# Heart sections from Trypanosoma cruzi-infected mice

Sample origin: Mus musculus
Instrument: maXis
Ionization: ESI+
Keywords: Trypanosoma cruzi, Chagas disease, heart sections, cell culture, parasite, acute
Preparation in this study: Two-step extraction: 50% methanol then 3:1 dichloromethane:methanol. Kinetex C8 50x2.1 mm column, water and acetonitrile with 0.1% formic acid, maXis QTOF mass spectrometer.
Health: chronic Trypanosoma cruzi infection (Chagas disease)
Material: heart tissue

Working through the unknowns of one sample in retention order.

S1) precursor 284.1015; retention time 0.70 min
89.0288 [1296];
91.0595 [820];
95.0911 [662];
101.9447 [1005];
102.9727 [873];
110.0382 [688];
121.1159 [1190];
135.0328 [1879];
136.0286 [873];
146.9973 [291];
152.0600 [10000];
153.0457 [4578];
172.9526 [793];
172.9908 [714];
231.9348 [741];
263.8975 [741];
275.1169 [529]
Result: The ion is C10H14N5O5+. A better scan would help confirm this. Some main peaks are unassigned, so the spectrum may be mixed.

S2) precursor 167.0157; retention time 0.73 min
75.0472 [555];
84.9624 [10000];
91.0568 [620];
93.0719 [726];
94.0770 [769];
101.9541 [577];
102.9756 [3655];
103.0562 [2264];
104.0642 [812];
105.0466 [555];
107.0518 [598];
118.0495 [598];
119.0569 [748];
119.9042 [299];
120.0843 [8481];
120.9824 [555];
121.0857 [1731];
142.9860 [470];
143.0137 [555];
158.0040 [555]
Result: Reads as inorganic or metal-containing ion. A better scan would help confirm this.

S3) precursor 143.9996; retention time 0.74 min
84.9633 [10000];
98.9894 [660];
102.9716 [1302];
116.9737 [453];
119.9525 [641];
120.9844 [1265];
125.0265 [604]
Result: Reads as inorganic or metal-containing ion.

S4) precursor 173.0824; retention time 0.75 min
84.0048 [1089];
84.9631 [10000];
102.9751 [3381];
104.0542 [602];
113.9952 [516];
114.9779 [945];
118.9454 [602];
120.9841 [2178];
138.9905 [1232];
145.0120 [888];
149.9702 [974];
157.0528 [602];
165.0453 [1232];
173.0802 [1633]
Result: Reads as inorganic or metal-containing ion.

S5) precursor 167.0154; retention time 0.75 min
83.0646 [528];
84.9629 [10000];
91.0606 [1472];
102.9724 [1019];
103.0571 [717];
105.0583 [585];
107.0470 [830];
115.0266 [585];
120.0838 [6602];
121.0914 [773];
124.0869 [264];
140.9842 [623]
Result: Reads as inorganic or metal-containing ion. A better scan would help confirm this.

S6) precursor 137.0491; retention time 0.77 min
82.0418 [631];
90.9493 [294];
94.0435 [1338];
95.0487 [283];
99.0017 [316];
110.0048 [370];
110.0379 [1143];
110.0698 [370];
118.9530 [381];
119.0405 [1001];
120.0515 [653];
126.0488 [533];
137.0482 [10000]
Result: Losses from the precursor: HCN to 110.0379, HNCO to 94.0435.

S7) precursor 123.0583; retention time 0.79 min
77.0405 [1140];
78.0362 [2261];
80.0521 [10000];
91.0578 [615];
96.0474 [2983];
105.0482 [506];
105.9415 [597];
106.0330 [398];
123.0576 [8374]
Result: Losses from the precursor: HCN to 96.0474, HNCO to 80.0521, CH3NO to 78.0362.

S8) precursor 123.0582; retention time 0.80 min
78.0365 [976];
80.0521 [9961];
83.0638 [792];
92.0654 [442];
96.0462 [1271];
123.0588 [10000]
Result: Losses from the precursor: HCN to 96.0462, HNCO to 80.0521.

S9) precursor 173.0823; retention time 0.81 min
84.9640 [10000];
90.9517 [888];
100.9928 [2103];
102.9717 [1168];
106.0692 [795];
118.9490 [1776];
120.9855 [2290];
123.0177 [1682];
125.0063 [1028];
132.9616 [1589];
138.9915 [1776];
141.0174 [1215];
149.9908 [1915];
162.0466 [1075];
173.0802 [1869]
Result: Best ion formula, uncertain: C8H13O4+. A better scan would help confirm this. Some main peaks are unassigned, so the spectrum may be mixed.

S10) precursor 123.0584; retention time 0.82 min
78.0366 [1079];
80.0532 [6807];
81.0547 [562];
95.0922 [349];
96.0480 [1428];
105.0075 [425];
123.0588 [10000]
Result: Losses from the precursor: HCN to 96.0480, HNCO to 80.0532, CH3NO to 78.0366.

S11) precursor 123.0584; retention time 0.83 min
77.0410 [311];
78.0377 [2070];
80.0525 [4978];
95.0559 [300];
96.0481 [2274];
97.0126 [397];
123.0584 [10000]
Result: Losses from the precursor: HCN to 96.0481, HNCO to 80.0525, CH3NO to 78.0377.

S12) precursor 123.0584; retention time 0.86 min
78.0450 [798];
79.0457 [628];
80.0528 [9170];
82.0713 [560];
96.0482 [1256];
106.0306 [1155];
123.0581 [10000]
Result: Losses from the precursor: NH3 to 106.0306, HCN to 96.0482, HNCO to 80.0528.

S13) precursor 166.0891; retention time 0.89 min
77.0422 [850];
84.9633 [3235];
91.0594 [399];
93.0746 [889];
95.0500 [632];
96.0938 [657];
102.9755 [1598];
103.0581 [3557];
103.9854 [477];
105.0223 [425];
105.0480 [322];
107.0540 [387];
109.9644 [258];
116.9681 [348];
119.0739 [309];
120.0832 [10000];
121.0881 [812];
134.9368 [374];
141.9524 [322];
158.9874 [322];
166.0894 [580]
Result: Losses from the precursor: CH2O2 to 120.0832.

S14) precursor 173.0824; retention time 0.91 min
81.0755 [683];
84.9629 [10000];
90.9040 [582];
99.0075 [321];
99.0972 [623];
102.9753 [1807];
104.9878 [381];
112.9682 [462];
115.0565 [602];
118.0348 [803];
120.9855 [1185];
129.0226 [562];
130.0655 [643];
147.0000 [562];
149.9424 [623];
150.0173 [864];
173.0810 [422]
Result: Reads as inorganic or metal-containing ion.

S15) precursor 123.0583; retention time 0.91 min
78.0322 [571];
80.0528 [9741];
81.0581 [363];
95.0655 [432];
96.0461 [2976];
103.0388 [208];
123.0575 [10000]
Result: Losses from the precursor: HCN to 96.0461, HNCO to 80.0528.

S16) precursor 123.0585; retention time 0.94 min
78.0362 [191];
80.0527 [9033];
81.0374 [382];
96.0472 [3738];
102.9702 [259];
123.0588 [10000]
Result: Losses from the precursor: HCN to 96.0472, HNCO to 80.0527.
